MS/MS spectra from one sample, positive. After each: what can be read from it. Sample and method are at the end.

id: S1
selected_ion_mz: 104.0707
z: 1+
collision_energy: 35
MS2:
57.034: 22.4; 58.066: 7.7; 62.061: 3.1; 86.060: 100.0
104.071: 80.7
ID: [M+H]+ of C4H9NO2; a weak lead is 3-aminoisobutanoic acid, CC(CN)C(=O)O or something close to it. Retention 191 s.
Possible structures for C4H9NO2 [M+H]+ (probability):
3-aminoisobutanoic acid, CC(CN)C(=O)O 40%
none of these 60%
Peak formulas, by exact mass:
104.071: precursor
86.060: C4H8NO+ loss of H2O
58.066: C3H8N+ loss of CH2O2
57.034: C3H5O+ loss of CH5NO

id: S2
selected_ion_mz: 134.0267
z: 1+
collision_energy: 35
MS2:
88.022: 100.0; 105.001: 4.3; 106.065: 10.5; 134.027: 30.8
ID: Likely Thiazolidine-4-carboxylic acid, O=C(O)C1CSCN1 (C4H7NO2S, [M+H]+). Class: Carboxylic acids and derivatives. Retention 204 s.
Possible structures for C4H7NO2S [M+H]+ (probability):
Thiazolidine-4-carboxylic acid, O=C(O)C1CSCN1 85%
none of these 15%
Peak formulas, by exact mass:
134.027: precursor
105.001: C3H5O2S+ loss of CH3N
88.022: C3H6NS+ loss of CH2O2

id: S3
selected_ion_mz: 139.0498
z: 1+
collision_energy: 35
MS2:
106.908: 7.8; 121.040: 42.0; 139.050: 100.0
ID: Likely formula C6H6N2O2 ([M+H]+, ion C6H7N2O2+). A better scan would help confirm this. Retention 207 s.
Possible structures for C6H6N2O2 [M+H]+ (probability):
Urocanic acid, O=C(O)C=Cc1cnc[nH]1 44%
2-aminonicotinic acid, Nc1ncccc1C(=O)O 8%
none of these 48%
Peak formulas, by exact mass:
139.050: precursor
121.040: C6H5N2O+ loss of H2O

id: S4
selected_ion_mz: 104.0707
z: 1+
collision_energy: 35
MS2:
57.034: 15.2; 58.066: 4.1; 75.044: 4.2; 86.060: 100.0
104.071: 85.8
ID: [M+H]+ of C4H9NO2; a weak lead is 3-aminoisobutanoic acid, CC(CN)C(=O)O or something close to it. Retention 214 s.
Possible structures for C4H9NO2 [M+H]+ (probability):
3-aminoisobutanoic acid, CC(CN)C(=O)O 40%
none of these 60%
Peak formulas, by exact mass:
104.071: precursor
86.060: C4H8NO+ loss of H2O
75.044: C3H7O2+ loss of CH3N
58.066: C3H8N+ loss of CH2O2
57.034: C3H5O+ loss of CH5NO

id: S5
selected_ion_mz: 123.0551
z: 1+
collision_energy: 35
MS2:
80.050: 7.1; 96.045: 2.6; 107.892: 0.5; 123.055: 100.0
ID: Likely Nicotinamide, NC(=O)c1cccnc1 (C6H6N2O, [M+H]+). Class: Pyridines and derivatives. Retention 214 s.
Possible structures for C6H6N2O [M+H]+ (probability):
Nicotinamide, NC(=O)c1cccnc1 88%
Isonicotinamide, NC(=O)c1ccncc1 8%
none of these 4%
Peak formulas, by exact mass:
123.055: precursor
96.045: C5H6NO+ loss of HCN
80.050: C5H6N+ loss of HNCO

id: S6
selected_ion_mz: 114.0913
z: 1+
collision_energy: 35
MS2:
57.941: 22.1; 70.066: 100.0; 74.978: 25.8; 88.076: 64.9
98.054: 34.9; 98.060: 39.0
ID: Likely formula C6H11NO ([M+H]+, ion C6H12NO+). The spectrum may be mixed. Retention 217 s.
Possible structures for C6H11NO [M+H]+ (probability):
2,4,5-trimethyl-2,5-dihydro-1,3-oxazole, CC1=NC(C)OC1C 28%
none of these 72%
Peak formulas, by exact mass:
98.060: C5H8NO+ loss of CH4
88.076: C4H10NO+ loss of C2H2
70.066: C4H8N+ loss of C2H4O

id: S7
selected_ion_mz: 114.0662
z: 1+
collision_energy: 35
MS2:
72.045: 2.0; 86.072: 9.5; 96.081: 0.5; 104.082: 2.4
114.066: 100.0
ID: Likely Creatinine, CN1CC(=O)NC1=N (C4H7N3O, [M+H]+). Retention 220 s.
Possible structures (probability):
Creatinine, CN1CC(=O)NC1=N as [M+H]+ 71%
Creatine, CN(CC(=O)O)C(=N)N as [M+H-H2O]+ 5%
none of these 24%
Peak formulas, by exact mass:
114.066: precursor
86.072: C3H8N3+ loss of CO
72.045: C3H6NO+ loss of CH2N2

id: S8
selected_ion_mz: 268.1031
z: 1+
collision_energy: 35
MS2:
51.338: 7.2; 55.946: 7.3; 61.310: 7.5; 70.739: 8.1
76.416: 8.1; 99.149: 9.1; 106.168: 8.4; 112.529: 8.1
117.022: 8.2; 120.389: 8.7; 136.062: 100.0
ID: Likely formula C10H13N5O4 ([M+H]+, ion C10H14N5O4+). Retention 224 s.
Possible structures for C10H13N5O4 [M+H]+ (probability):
Adenosine, Nc1ncnc2c1ncn2C1OC(CO)C(O)C1O 27%
2-(hydroxymethyl)-5-(2-imino-1H-purin-9-yl)oxolane-3,4-diol, N=c1nc2c(c[nH]1)ncn2C1OC(CO)C(O)C1O 3%
none of these 70%
Peak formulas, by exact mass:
136.062: C5H6N5+

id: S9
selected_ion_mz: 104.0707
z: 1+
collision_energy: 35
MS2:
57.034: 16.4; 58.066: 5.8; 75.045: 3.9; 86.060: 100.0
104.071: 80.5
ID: [M+H]+ of C4H9NO2; a weak lead is 3-aminoisobutanoic acid, CC(CN)C(=O)O or something close to it. Retention 239 s.
Possible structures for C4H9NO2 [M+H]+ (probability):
3-aminoisobutanoic acid, CC(CN)C(=O)O 40%
none of these 60%
Peak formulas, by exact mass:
104.071: precursor
86.060: C4H8NO+ loss of H2O
58.066: C3H8N+ loss of CH2O2
57.034: C3H5O+ loss of CH5NO

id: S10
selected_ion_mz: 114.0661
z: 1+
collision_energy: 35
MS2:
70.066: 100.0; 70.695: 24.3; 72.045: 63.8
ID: Best ion formula, uncertain: C4H8N3O+. A better scan would help confirm this. Retention 240 s.

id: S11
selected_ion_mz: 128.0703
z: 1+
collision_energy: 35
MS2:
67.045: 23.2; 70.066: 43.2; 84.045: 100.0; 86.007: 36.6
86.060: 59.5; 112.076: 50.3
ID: Best ion formula, uncertain: C6H10NO2+. Retention 246 s.
Peak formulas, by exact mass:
86.060: C4H8NO+ loss of C2H2O
84.045: C4H6NO+ loss of C2H4O
70.066: C4H8N+ loss of C2H2O2

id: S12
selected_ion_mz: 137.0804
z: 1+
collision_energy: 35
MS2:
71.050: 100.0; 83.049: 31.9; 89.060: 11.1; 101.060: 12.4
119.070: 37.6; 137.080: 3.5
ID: Likely Pentaerythritol, OCC(CO)(CO)CO (C5H12O4, [M+H]+). Retention 249 s.
Possible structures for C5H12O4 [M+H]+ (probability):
Pentaerythritol, OCC(CO)(CO)CO 73%
2-Methylerythritol, CC(O)(CO)C(O)CO 4%
none of these 23%
Peak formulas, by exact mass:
137.080: precursor
119.070: C5H11O3+ loss of H2O
101.060: C5H9O2+ loss of 2 H2O
89.060: C4H9O2+ loss of CH4O2
83.049: C5H7O+ loss of 3 H2O
71.050: C4H7O+ loss of CH6O3

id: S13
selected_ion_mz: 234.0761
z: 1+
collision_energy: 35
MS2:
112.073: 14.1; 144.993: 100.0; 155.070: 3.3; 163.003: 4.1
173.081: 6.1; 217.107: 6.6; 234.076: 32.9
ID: [M+Na]+ of C7H17NO4S; best candidate, uncertain: C[N+](C)(CCO)CCCS(=O)(=O)[O-]. Retention 249 s.
Possible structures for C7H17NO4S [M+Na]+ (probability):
C[N+](C)(CCO)CCCS(=O)(=O)[O-] 59%
none of these 41%
Peak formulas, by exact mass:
234.076: precursor
163.003: C3H8NaO4S+ loss of C4H9N
144.993: C3H6NaO3S+ loss of C4H11NO
112.073: C4H11NNaO+

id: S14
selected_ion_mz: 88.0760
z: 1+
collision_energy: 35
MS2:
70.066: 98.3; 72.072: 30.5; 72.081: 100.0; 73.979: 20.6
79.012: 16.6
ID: Composition C4H10NO+; not identified further. A better scan would help confirm this. Retention 255 s.

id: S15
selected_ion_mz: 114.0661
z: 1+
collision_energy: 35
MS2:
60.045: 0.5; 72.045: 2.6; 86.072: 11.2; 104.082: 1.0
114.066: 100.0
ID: Likely Creatinine, CN1CC(=O)NC1=N (C4H7N3O, [M+H]+). Retention 261 s.
Possible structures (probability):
Creatinine, CN1CC(=O)NC1=N as [M+H]+ 71%
Creatine, CN(CC(=O)O)C(=N)N as [M+H-H2O]+ 5%
none of these 24%
Peak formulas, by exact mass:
114.066: precursor
86.072: C3H8N3+ loss of CO
72.045: C3H6NO+ loss of CH2N2
60.045: C2H6NO+ loss of C2H2N2

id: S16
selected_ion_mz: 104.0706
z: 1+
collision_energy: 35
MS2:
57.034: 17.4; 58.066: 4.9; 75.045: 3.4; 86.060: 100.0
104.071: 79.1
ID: [M+H]+ of C4H9NO2; a weak lead is 3-aminoisobutanoic acid, CC(CN)C(=O)O or something close to it. Retention 261 s.
Possible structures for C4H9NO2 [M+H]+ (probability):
3-aminoisobutanoic acid, CC(CN)C(=O)O 40%
none of these 60%
Peak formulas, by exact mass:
104.071: precursor
86.060: C4H8NO+ loss of H2O
58.066: C3H8N+ loss of CH2O2
57.034: C3H5O+ loss of CH5NO

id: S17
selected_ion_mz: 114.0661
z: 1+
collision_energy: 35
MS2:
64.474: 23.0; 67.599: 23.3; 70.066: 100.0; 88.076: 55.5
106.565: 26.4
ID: Likely formula C4H7N3O ([M+H]+, ion C4H8N3O+). Some main peaks are unassigned, so the spectrum may be mixed. Retention 262 s.

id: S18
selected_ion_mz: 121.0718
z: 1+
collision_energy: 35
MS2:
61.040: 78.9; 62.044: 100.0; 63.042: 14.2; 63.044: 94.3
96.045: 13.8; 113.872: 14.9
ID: Possibly a dimer of the ion at 61.040. Fragments with one fitting formula: 63.044 C2H7O2+. Formula: undetermined. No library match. Retention 275 s.

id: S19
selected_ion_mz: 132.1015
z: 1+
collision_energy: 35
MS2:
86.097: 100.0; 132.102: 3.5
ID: Likely formula C6H13NO2 ([M+H]+, ion C6H14NO2+). Class: Carboxylic acids and derivatives. Retention 278 s.
Possible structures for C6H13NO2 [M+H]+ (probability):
Leucine, CC(C)CC(N)C(=O)O 32%
Isoleucine, CCC(C)C(N)C(=O)O 10%
3-aminopentan-3-yl formate, CCC(N)(CC)OC=O 5%
Norleucine, CCCCC(N)C(=O)O 3%
none of these 50%
Peak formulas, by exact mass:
132.102: precursor
86.097: C5H12N+ loss of CH2O2

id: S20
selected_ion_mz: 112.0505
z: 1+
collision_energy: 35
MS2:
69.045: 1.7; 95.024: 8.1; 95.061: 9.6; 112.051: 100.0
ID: Composition C4H6N3O+; not identified further. Class: Diazines. Retention 281 s.
Peak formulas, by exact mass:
112.051: precursor
95.024: C4H3N2O+ loss of NH3
69.045: C3H5N2+ loss of HNCO

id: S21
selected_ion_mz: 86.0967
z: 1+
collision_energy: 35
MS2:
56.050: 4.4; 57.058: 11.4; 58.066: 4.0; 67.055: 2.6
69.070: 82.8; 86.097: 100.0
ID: Likely formula C5H11N ([M+H]+, ion C5H12N+). Retention 284 s.
Peak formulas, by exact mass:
86.097: precursor
69.070: C5H9+ loss of NH3
58.066: C3H8N+ loss of C2H4
56.050: C3H6N+ loss of C2H6

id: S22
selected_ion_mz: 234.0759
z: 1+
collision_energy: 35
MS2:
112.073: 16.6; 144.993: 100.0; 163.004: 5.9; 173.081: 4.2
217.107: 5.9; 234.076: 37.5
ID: [M+Na]+ of C7H17NO4S; best candidate, uncertain: C[N+](C)(CCO)CCCS(=O)(=O)[O-]. Class: Organic sulfonic acids and derivatives. Retention 285 s.
Possible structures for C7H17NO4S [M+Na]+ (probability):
C[N+](C)(CCO)CCCS(=O)(=O)[O-] 59%
none of these 41%
Peak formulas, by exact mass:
234.076: precursor
163.004: C3H8NaO4S+ loss of C4H9N
144.993: C3H6NaO3S+ loss of C4H11NO
112.073: C4H11NNaO+

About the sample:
Organism or sample type: Mus musculus
MS platform: Thermo Q Exactive Orbitrap
Sample metadata: genotype: Akita diabetic dam; material: maternal serum; treatment: 13C-glucose infusion of dam for 3 hours; health: diabetic pregnancy (hyperglycemic); time: embryonic day 18
Study: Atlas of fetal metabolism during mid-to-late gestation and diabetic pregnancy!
